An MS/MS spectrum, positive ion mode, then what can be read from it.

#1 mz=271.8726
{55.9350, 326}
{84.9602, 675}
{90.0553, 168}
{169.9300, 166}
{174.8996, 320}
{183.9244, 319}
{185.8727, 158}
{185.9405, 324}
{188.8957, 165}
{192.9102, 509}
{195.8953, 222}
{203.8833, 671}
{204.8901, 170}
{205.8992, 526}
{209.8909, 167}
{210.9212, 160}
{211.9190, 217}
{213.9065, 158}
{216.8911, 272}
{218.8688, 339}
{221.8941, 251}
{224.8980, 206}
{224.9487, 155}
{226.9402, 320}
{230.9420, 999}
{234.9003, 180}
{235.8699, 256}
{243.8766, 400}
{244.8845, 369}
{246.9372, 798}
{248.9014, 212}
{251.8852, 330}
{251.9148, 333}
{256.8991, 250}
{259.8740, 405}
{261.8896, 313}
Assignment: Reads as inorganic or metal-containing ion. Estimated probability 0.80. tR 13.8 min.

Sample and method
Source given for the study: environmental samples
MS platform: Q Exactive HF
Preparation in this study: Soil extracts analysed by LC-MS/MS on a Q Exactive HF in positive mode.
Setting: forest
Method: positive mode LC-MS/MS, Q Exactive HF
Material: forest soil
Project: Tuebingen Forest Soil Meta-Metabolome
Tags: Soil, Meta-Metabolome
